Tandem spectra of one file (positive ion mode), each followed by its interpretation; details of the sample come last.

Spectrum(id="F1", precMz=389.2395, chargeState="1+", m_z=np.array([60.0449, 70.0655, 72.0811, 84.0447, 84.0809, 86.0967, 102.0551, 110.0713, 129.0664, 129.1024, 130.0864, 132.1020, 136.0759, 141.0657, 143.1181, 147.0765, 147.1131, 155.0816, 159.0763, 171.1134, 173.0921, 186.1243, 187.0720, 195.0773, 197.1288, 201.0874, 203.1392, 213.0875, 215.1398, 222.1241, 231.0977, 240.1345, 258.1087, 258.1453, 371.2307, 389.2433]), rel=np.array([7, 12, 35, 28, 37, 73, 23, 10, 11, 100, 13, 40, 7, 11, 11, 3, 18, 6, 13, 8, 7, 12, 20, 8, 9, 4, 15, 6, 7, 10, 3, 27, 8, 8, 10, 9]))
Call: Fragment formulas: 132.1020 C6H14NO2+, 86.0967 C5H12N+, 84.0809 C5H10N+. C17H33N4O6+; most likely C17H32N4O6 as [M+H]+. No structure assigned. Class: Polypeptides. It comes off at 1.1 min.
Candidates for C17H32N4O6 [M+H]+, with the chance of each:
  Glu-Lys-Ile, CCC(C)C(NC(=O)C(CCCCN)NC(=O)C(N)CCC(=O)O)C(=O)O (0.07)
  Glu-Lys-Leu, CC(C)CC(NC(=O)C(CCCCN)NC(=O)C(N)CCC(=O)O)C(=O)O (0.04)
  something else (0.89)

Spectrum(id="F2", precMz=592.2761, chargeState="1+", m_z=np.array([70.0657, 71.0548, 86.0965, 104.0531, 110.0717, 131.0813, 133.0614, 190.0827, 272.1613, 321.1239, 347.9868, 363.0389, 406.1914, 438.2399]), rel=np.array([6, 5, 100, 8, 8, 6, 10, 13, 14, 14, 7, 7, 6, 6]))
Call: By mass alone: 131.0813 C5H11N2O2+, 86.0965 C5H12N+, 70.0657 C4H8N+. Commonly read as 86.0965 (leucine or isoleucine immonium), though other structures fit. It comes off at 1.4 min.

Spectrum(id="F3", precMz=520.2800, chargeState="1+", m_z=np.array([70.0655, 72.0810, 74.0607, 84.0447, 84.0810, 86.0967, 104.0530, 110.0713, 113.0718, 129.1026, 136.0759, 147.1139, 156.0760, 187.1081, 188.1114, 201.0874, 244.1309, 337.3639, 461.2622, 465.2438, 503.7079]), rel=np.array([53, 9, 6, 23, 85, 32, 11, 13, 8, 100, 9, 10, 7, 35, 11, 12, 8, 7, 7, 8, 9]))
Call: By mass alone: 136.0759 C8H10NO+, 113.0718 C5H9N2O+, 110.0713 C5H8N3+, 86.0967 C5H12N+, 84.0810 C5H10N+, 84.0447 C4H6NO+, 72.0810 C4H10N+, 70.0655 C4H8N+. Commonly read as 86.0967 (leucine or isoleucine immonium), 84.0810 (lysine or pipecolate immonium), 84.0447 (glutamate or glutamine fragment), though other structures fit. It comes off at 1.1 min.

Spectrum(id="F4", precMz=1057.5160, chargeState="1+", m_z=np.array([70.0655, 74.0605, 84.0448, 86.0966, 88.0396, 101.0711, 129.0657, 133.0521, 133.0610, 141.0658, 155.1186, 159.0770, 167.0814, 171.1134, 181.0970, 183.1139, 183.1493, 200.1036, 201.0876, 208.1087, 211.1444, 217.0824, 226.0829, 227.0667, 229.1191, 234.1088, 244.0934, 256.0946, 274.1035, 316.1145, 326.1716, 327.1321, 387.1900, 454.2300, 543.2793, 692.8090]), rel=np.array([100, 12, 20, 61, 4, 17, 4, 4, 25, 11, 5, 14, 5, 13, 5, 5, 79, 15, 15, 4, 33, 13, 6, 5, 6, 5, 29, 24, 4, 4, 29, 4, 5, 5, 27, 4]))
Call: By mass alone: 171.1134 C8H15N2O2+, 159.0770 C6H11N2O3+, 141.0658 C6H9N2O2+, 101.0711 C4H9N2O+, 86.0966 C5H12N+, 84.0448 C4H6NO+, 74.0605 C3H8NO+, 70.0655 C4H8N+. Commonly read as 86.0966 (leucine or isoleucine immonium), 84.0448 (glutamate or glutamine fragment), 70.0655 (proline immonium), though other structures fit. It comes off at 2.6 min.

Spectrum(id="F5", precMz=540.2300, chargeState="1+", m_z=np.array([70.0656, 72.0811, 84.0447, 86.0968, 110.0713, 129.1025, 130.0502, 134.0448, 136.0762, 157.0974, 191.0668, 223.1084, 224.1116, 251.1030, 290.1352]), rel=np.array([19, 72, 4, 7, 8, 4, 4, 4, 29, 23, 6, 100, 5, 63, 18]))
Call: Fragments: 251.1030 C12H15N2O4+, 223.1084 C11H15N2O3+, 157.0974 C7H13N2O2+, 136.0762 C8H10NO+, 72.0811 C4H10N+, 70.0656 C4H8N+. [M+H]+ of C23H33N5O10; a weak lead is CC(C)C(NC(=O)CNC(=O)C(Cc1ccc(O)cc1)NC(=O)C(N)CC(=O)O)C(=O)NC(CO)C(=O)O or something close to it. Class: Polypeptides. It comes off at 0.7 min.

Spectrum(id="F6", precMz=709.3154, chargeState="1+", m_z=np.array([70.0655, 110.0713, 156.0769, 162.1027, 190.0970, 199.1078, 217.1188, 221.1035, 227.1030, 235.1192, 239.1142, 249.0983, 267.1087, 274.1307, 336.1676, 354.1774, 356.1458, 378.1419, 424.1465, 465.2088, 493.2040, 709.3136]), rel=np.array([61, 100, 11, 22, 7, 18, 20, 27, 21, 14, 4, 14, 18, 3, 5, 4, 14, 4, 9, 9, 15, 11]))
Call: Ranked ion formulas (unconfirmed): C29H49N4O16+ (100% of fragment height). By mass alone: 162.1027 C9H12N3+, 156.0769 C6H10N3O2+, 110.0713 C5H8N3+, 70.0655 C4H8N+. Commonly read as 110.0713 (histidine immonium), 70.0655 (proline immonium), though other structures fit. It comes off at 0.5 min.

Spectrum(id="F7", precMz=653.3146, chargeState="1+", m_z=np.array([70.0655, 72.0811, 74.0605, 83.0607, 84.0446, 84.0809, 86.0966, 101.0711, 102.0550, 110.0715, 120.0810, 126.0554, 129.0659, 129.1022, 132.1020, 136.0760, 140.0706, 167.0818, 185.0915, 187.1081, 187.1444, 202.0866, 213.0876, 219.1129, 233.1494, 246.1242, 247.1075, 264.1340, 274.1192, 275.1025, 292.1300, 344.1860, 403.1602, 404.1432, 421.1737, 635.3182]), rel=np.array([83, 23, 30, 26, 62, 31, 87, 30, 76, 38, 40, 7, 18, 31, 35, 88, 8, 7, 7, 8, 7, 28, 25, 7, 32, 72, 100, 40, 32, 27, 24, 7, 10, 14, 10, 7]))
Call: Tentative composition C27H46N6NaO11+. This ion alone may not settle the call. It comes off at 2.4 min.

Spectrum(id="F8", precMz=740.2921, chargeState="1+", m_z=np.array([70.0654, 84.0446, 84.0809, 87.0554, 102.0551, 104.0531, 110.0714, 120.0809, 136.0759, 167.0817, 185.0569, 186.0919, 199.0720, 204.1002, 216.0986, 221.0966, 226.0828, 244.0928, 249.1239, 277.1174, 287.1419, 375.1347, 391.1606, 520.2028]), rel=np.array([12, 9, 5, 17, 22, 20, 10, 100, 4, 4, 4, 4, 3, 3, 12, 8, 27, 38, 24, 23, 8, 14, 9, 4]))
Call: Ranked ion formulas (unconfirmed): C39H42N5O10+ (94% of fragment height). By mass alone: 120.0809 C8H10N+, 110.0714 C5H8N3+, 102.0551 C4H8NO2+, 87.0554 C3H7N2O+, 84.0446 C4H6NO+, 70.0654 C4H8N+. Commonly read as 120.0809 (phenylalanine immonium), though other structures fit. It comes off at 2.3 min.

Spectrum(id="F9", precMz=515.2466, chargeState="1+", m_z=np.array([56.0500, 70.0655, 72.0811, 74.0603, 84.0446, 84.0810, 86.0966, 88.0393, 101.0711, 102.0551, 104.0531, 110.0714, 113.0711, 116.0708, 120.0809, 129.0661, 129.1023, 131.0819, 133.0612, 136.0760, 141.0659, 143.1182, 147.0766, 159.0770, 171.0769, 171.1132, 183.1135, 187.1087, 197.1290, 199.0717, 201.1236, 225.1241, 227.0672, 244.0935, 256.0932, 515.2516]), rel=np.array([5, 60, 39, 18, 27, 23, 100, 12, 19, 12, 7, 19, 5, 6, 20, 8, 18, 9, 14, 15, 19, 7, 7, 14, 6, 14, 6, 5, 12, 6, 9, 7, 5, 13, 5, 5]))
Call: By mass alone: 141.0659 C6H9N2O2+, 120.0809 C8H10N+, 110.0714 C5H8N3+, 86.0966 C5H12N+, 84.0810 C5H10N+, 84.0446 C4H6NO+, 72.0811 C4H10N+, 70.0655 C4H8N+. Commonly read as 120.0809 (phenylalanine immonium), 110.0714 (histidine immonium), 86.0966 (leucine or isoleucine immonium), though other structures fit. It comes off at 2.6 min.

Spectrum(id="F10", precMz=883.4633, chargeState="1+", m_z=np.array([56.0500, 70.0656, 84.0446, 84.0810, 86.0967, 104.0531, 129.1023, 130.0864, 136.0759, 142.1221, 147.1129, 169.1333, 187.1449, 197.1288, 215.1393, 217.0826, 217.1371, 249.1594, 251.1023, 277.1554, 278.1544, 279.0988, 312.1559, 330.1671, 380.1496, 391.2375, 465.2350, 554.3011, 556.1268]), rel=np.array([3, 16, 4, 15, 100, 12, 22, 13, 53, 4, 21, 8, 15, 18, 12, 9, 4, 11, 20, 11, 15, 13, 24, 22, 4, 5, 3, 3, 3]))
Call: By mass alone: 147.1129 C6H15N2O2+, 136.0759 C8H10NO+, 130.0864 C6H12NO2+, 86.0967 C5H12N+, 84.0810 C5H10N+, 70.0656 C4H8N+. Commonly read as 136.0759 (tyrosine immonium), 86.0967 (leucine or isoleucine immonium), 70.0656 (proline immonium), though other structures fit. It comes off at 2.8 min.

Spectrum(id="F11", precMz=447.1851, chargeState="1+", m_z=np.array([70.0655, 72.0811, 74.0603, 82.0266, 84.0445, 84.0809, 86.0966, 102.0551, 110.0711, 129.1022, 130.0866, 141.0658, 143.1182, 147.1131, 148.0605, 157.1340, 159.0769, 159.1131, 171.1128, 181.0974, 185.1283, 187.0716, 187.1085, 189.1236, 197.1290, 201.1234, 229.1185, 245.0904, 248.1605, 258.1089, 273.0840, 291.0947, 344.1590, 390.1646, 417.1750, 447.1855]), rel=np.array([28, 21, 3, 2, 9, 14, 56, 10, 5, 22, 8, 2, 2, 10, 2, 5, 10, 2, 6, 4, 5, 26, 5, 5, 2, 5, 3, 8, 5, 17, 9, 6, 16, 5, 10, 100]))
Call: C19H28N4NaO7+; most likely C19H28N4O7 as [M+Na]+. No structure assigned. Class: Polypeptides. This ion alone may not settle the call. It comes off at 0.7 min.

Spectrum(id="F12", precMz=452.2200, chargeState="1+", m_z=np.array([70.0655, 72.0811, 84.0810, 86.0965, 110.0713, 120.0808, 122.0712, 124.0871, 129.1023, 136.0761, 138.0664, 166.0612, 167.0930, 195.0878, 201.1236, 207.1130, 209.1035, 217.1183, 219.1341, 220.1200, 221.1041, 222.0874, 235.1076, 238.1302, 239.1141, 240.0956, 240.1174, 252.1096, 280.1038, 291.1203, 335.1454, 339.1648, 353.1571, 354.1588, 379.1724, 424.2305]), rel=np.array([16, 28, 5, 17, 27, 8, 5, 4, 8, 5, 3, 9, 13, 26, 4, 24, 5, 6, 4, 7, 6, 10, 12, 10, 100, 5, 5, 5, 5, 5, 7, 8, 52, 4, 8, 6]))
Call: By mass alone: 167.0930 C7H11N4O+, 120.0808 C8H10N+, 110.0713 C5H8N3+, 86.0965 C5H12N+, 84.0810 C5H10N+, 72.0811 C4H10N+, 70.0655 C4H8N+. Commonly read as 110.0713 (histidine immonium), 86.0965 (leucine or isoleucine immonium), 70.0655 (proline immonium), though other structures fit. It comes off at 2.2 min.

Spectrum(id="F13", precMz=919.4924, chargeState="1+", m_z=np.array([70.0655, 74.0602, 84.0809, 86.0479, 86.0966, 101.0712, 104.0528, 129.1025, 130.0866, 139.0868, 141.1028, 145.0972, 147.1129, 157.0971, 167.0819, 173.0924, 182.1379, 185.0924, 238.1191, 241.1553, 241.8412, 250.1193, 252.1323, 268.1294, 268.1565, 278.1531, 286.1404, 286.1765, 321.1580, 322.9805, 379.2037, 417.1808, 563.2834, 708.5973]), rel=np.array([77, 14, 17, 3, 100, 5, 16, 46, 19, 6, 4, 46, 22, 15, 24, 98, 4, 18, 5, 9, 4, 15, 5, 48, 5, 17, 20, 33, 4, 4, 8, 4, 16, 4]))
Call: By mass alone: 173.0924 C7H13N2O3+, 167.0819 C8H11N2O2+, 147.1129 C6H15N2O2+, 145.0972 C6H13N2O2+, 130.0866 C6H12NO2+, 86.0966 C5H12N+, 84.0809 C5H10N+, 70.0655 C4H8N+. Commonly read as 86.0966 (leucine or isoleucine immonium), 84.0809 (lysine or pipecolate immonium), 70.0655 (proline immonium), though other structures fit. It comes off at 2.3 min.

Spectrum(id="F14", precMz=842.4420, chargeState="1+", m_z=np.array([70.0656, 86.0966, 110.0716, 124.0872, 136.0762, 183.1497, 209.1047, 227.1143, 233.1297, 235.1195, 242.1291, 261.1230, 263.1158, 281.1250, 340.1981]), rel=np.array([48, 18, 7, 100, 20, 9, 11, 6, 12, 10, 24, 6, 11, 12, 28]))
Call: Main product ions: 242.1291 C14H16N3O+, 233.1297 C13H17N2O2+, 136.0762 C8H10NO+, 124.0872 C6H10N3+, 86.0966 C5H12N+, 70.0656 C4H8N+. Tentative composition C40H60N9O11+. It comes off at 2.7 min.

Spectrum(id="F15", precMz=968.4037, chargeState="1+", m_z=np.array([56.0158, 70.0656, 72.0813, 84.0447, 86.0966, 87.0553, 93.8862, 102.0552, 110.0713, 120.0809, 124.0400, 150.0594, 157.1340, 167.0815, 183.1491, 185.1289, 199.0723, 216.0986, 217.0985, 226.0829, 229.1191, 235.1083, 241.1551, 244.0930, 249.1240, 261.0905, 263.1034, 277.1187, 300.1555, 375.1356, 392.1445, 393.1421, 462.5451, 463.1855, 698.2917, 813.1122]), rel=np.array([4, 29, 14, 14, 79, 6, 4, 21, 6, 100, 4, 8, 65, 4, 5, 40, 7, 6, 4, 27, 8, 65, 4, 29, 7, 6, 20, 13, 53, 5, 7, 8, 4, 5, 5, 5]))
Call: By mass alone: 157.1340 C8H17N2O+, 120.0809 C8H10N+, 102.0552 C4H8NO2+, 87.0553 C3H7N2O+, 86.0966 C5H12N+, 84.0447 C4H6NO+, 72.0813 C4H10N+, 70.0656 C4H8N+. Commonly read as 120.0809 (phenylalanine immonium), 86.0966 (leucine or isoleucine immonium), 70.0656 (proline immonium), though other structures fit. It comes off at 3.2 min.

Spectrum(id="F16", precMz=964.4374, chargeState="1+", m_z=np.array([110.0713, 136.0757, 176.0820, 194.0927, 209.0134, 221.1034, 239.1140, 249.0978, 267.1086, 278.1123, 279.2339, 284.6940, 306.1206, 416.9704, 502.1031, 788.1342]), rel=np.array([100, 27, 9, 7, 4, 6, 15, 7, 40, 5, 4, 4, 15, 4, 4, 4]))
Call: By mass alone: 136.0757 C8H10NO+, 110.0713 C5H8N3+. Commonly read as 136.0757 (tyrosine immonium), 110.0713 (histidine immonium), though other structures fit. It comes off at 2.2 min.

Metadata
Sample origin: Mus musculus
MS platform: Q Exactive
Extract: methanol-water (1:1)
Method: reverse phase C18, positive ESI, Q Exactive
Material: colon
Data set: ABX 3D Mouse Plates 1-16
Keywords: 3DMouse
